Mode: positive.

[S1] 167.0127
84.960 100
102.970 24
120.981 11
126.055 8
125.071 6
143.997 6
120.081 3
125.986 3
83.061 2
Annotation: Likely calcium adduct ion: CaC5H7N2O2+. It comes off at 367 s.

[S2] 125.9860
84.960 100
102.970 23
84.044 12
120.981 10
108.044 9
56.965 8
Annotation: Likely calcium adduct ion: CaC3H4NO2+. It comes off at 374 s.

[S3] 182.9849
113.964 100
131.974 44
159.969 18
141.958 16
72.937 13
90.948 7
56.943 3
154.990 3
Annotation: Reads as inorganic or metal-containing ion. It comes off at 375 s.

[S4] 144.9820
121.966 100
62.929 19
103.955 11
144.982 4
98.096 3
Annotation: Reads as inorganic or metal-containing ion. It comes off at 371 s.

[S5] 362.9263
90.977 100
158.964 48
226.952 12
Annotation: Likely salt cluster ion: C5H5O10Na6+. It comes off at 368 s.

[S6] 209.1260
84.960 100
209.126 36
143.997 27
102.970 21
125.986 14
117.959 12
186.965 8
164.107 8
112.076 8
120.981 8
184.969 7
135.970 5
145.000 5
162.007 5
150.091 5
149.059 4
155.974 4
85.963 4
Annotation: Best ion formula, uncertain: C9H18N2NaO2+. This ion alone may not settle the call. Some main peaks are unassigned, so the spectrum may be mixed. It comes off at 374 s.

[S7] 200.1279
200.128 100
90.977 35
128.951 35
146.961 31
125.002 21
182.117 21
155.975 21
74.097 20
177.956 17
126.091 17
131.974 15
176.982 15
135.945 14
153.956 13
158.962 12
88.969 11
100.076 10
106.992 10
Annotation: Losses from the precursor: H2O to 182.117. Best ion formula, uncertain: C10H18NO3+. Some main peaks are unassigned, so the spectrum may be mixed. It comes off at 372 s.

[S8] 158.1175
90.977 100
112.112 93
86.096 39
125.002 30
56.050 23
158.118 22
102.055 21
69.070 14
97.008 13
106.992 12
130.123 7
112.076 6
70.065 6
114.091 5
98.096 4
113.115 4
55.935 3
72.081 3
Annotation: Losses from the precursor: CH2O2 to 112.112, C4H8 to 102.055. Main product ions: 112.112 C7H14N+, 86.096 C5H12N+. C8H16NO2+; most likely C8H15NO2 as [M+H]+. No structure assigned. It comes off at 368 s.
Structure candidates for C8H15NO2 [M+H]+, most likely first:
  2-(ethenylamino)-4-methylpentanoic acid, C=CNC(CC(C)C)C(=O)O (0.07)
  2-methyl-4-(2-methylpropyl)-1,3-oxazolidin-5-one, CC(C)CC1NC(C)OC1=O (0.07)
  not listed (0.86)

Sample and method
MS platform: Q Exactive
Study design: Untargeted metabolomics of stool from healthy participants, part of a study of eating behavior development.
Method: C18 RP-UHPLC, Q Exactive, positive mode
Run type: blank
Dataset: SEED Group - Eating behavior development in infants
